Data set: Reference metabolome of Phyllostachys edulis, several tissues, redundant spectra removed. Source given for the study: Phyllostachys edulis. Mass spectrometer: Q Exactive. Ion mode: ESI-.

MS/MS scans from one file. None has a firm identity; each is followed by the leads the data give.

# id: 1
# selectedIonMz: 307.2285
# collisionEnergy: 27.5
59.014|1 (C2H3O2-)
71.014|1 (C3H3O2-)
96.960|1
135.045|1 (C8H7O2-)
179.035|1
307.228|100 (C19H31O3- (precursor))
$$$$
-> Best ion formula, uncertain: C19H31O3-.

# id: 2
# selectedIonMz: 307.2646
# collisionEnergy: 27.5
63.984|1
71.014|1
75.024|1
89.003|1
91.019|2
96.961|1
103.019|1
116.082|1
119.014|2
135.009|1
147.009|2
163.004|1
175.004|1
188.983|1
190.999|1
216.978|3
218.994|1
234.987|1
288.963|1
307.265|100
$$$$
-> Best ion formula, uncertain: C20H35O2-.

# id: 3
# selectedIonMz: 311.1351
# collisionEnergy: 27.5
59.014|100 (C2H3O2-)
69.967|3
71.014|14 (C3H3O2-)
72.993|3
73.029|3
78.959|4
85.030|5 (C4H5O2-)
89.025|8 (C3H5O3-)
101.024|9 (C4H5O3-)
113.024|5 (C5H5O3-)
119.035|4
126.989|5 (CH3O7-)
130.088|3
131.091|2
135.045|3
136.940|2
149.045|2
161.046|6 (C6H9O5-)
168.999|3
177.056|4
189.056|4
212.990|7
221.045|2
251.114|12 (C10H19O7- (loss of C2H4O2))
$$$$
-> C12H23O9-; most likely C10H20O7 as [M+CH3COO]-. No structure assigned.

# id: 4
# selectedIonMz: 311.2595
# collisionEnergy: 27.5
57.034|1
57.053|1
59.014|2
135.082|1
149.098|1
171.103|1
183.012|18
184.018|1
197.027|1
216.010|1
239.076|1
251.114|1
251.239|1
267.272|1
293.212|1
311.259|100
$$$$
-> Fragments with one fitting formula: 59.014 C2H3O2-, 57.034 C3H5O-. Formula: undetermined. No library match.

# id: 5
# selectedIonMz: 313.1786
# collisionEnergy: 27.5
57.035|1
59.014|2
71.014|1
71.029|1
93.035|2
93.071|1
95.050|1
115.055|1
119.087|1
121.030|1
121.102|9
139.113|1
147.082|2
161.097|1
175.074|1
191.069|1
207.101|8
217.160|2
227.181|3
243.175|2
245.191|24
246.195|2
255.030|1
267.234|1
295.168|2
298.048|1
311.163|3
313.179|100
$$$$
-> Fragments with one fitting formula: 139.113 C9H15O-, 121.102 C9H13-, 93.035 C6H5O-, 59.014 C2H3O2-. Formula: undetermined. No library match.

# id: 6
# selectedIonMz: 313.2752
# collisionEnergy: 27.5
59.014|8 (C2H3O2-)
81.880|1
83.911|1
185.008|1
201.825|1
239.971|1
251.237|1
253.217|3 (C16H29O2- (loss of C3H8O))
253.255|2 (C17H33O- (loss of C2H4O2))
267.269|1 (C18H35O- (loss of CH2O2))
271.227|2
295.265|1 (C19H35O2- (loss of H2O))
298.049|1
311.262|1
313.275|100 (C19H37O3- (precursor))
$$$$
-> Best ion formula, uncertain: C19H37O3-. The call may need more than this one scan.

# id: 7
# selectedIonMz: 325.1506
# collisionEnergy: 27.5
59.014|100 (C2H3O2-)
71.014|7 (C3H3O2-)
73.030|2
85.030|2
89.025|2
101.025|4
113.025|2
119.050|44 (C8H7O-)
161.046|4 (C6H9O5-)
163.040|34 (C9H7O3-)
265.129|7 (C11H21O7- (loss of C2H4O2))
$$$$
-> C13H25O9-; most likely C11H22O7 as [M+CH3COO]-. No structure assigned.

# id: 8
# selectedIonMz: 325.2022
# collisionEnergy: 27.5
57.035|9 (C3H5O-)
59.014|7 (C2H3O2-)
69.035|6 (C4H5O-)
71.014|6 (C3H3O2-)
71.050|9 (C4H7O-)
80.027|4
83.050|9 (C5H7O-)
87.045|3 (C4H7O2-)
95.050|4 (C6H7O-)
97.030|7 (C5H5O2-)
97.066|5 (C6H9O-)
109.066|36 (C7H9O-)
169.123|8 (C10H17O2-)
171.102|5 (C9H15O3-)
181.124|5 (C11H17O2-)
183.139|4 (C11H19O2-)
197.118|78 (C11H17O3-)
199.134|6 (C11H19O3-)
201.114|3 (C10H17O4-)
209.119|5 (C12H17O3-)
211.134|44 (C12H19O3-)
227.129|4 (C12H19O4- (loss of C6H10O))
235.134|5 (C14H19O3- (loss of C4H10O2))
237.151|7 (C14H21O3- (loss of C4H8O2))
249.150|5 (C15H21O3- (loss of C3H8O2))
289.181|6 (C18H25O3- (loss of 2 H2O))
307.192|10 (C18H27O4- (loss of H2O))
325.202|100 (C18H29O5- (precursor))
$$$$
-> Tentatively the lipid FA 18:3;O3 (C18H30O5, [M-H]-).

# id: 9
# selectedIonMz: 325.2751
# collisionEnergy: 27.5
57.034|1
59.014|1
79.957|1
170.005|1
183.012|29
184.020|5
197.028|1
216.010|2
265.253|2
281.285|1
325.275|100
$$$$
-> C20H37O3-; most likely C20H38O3 as [M-H]-. No structure assigned.

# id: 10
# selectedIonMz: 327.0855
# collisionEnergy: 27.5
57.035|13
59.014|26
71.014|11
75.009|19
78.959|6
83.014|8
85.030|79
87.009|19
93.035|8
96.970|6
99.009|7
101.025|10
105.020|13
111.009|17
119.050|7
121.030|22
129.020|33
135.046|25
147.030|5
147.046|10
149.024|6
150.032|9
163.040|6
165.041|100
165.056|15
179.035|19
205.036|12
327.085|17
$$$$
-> Candidate ion formulas, none certain: C11H20O9P- 0.81; C12H20ClO8- 0.11. Assuming C11H20O9P-: assigned ions: 179.035 C9H7O4-, 165.056 C9H9O3-, 165.041 C5H9O6-, 163.040 C9H7O3-, 149.024 C8H5O3-, 147.046 C9H7O2-, 147.030 C5H7O5-, 135.046 C8H7O2-, 129.020 C5H5O4-, 121.030 C7H5O2-, 119.050 C8H7O-, 111.009 C5H3O3-, 105.020 C3H5O4-, 101.025 C4H5O3-, 99.009 C4H3O3-, 96.970 H2O4P-, 93.035 C6H5O-, 87.009 C3H3O3-, 85.030 C4H5O2-, 83.014 C4H3O2-, 78.959 O3P-, 75.009 C2H3O3-, 71.014 C3H3O2-, 59.014 C2H3O2-, 57.035 C3H5O-. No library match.

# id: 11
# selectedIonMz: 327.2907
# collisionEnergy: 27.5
59.014|1 (C2H3O2-)
121.030|1
137.111|1
180.969|1
185.008|2
267.269|1 (C18H35O- (loss of C2H4O2))
281.286|1 (C19H37O- (loss of CH2O2))
283.265|1 (C18H35O2- (loss of C2H4O))
309.281|1 (C20H37O2- (loss of H2O))
327.291|100 (C20H39O3- (precursor))
$$$$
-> Ion formula C20H39O3-; adduct and structure open.

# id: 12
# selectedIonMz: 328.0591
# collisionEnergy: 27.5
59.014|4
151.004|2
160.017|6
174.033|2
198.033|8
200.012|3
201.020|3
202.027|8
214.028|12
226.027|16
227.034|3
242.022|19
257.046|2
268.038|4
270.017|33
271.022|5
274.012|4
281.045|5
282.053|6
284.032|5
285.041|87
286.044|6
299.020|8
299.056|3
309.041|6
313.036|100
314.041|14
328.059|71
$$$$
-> Likely iron adduct ion: FeC11H21O6Na-.

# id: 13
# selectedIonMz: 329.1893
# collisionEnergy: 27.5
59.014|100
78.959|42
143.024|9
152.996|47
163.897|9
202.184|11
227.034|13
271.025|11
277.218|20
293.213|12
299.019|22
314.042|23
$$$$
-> Precursor loses HCl to 293.213. Fragments with one fitting formula: 59.014 C2H3O2-. Formula: undetermined. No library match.

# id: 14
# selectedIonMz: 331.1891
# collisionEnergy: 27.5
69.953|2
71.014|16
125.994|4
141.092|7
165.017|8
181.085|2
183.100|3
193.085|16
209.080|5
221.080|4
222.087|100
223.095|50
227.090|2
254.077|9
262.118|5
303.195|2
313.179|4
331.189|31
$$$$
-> Fragments with one fitting formula: 141.092 C8H13O2-, 71.014 C3H3O2-. Formula: undetermined. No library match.

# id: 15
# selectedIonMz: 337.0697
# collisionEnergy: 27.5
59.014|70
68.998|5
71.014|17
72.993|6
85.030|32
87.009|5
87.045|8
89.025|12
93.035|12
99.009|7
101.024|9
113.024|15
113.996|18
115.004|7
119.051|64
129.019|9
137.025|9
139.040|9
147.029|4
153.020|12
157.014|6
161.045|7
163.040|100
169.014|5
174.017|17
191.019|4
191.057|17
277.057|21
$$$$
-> Candidate ion formulas, none certain: C12H18O9P- 0.67. The first would be C12H19O9P as [M-H]-. Assuming C12H18O9P-: assigned ions: 191.057 C7H11O6-, 163.040 C9H7O3-, 161.045 C6H9O5-, 157.014 C6H5O5-, 153.020 C7H5O4-, 147.029 C5H7O5-, 139.040 C7H7O3-, 137.025 C7H5O3-, 129.019 C5H5O4-, 119.051 C8H7O-, 115.004 C4H3O4-, 113.024 C5H5O3-, 101.024 C4H5O3-, 99.009 C4H3O3-, 93.035 C6H5O-, 89.025 C3H5O3-, 87.045 C4H7O2-, 87.009 C3H3O3-, 85.030 C4H5O2-, 72.993 C2HO3-, 71.014 C3H3O2-, 68.998 C3HO2-, 59.014 C2H3O2-. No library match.

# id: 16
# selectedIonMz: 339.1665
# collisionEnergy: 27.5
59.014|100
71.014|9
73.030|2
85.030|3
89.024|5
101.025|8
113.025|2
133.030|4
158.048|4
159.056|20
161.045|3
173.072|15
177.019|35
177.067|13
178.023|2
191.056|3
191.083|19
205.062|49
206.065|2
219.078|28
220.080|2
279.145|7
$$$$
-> Fragments with one fitting formula: 159.056 C9H7N2O-, 101.025 C4H5O3-, 89.024 C3H5O3-, 71.014 C3H3O2-, 59.014 C2H3O2-. Formula: undetermined. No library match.

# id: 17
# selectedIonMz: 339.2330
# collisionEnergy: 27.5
69.234|4
163.113|100 (C11H15O- (piece *c1cc(C)cc(C(C)(C)C)c1O))
164.116|6
339.233|78 (C23H31O2- (precursor))
$$$$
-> [M-H]- of C23H32O2, probably 2,2`-Methylenebis(6-tert-butyl-p-cresol), Cc1cc(Cc2cc(C)cc(C(C)(C)C)c2O)c(O)c(C(C)(C)C)c1. Class: Benzene and substituted derivatives.
Possible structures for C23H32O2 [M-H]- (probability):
2,2`-Methylenebis(6-tert-butyl-p-cresol), Cc1cc(Cc2cc(C)cc(C(C)(C)C)c2O)c(O)c(C(C)(C)C)c1: 0.88
other: 0.12

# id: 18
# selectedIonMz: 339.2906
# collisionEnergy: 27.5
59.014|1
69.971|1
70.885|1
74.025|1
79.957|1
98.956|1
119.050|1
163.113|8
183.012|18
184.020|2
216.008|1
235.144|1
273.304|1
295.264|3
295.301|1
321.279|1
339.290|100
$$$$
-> C21H39O3-; most likely C21H40O3 as [M-H]-. No structure assigned.

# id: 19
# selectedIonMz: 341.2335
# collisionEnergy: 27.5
59.014|2 (C2H3O2-)
69.034|2 (C4H5O-)
71.014|1
83.050|2 (C5H7O-)
84.022|9
89.025|1 (C3H5O3-)
97.030|6 (C5H5O2-)
97.066|10 (C6H9O-)
99.045|2 (C5H7O2-)
119.087|1 (C9H11-)
125.097|2 (C8H13O-)
135.081|1
137.097|2 (C9H13O-)
171.103|31 (C9H15O3-)
172.106|2
175.113|1 (C12H15O-)
177.128|1
193.123|14 (C12H17O2-)
211.134|3 (C12H19O3-)
221.119|1
225.150|17 (C13H21O3-)
226.153|2
239.127|1
243.161|8 (C13H23O4- (loss of C6H10O))
253.144|2
291.197|4 (C18H27O3- (loss of CH6O2))
323.222|1
341.233|100 (C19H33O5- (precursor))
$$$$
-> Tentatively the lipid FA 18:2;O3 methyl ester (C19H34O5, [M-H]-).
